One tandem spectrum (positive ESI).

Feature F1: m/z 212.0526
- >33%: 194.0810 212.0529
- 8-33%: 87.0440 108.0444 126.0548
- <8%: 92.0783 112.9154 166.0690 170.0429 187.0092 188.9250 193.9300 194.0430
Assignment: Tentative composition C7H11NNaO5+. (p = 0.89). Observed at 3.5 min.
Assigned peaks: 212.0529 = C7H11NNaO5+ precursor; 194.0430 = C7H9NNaO4+ (loss of H2O); 170.0429 = C5H9NNaO4+ (loss of C2H2O); 126.0548 = C6H8NO2+ (loss of CH3NaO3); 108.0444 = C6H6NO+; 87.0440 = C4H7O2+

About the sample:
Sample origin: Homo sapiens
Preparation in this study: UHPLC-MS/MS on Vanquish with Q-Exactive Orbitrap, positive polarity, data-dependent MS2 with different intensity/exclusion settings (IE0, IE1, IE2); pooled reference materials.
Extract: wet
Material: stool
Method: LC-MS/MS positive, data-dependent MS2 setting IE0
Treatment: omnivore diet
Title: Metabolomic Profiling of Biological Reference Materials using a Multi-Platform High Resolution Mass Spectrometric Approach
Tags: Metabolomics, Biofluid
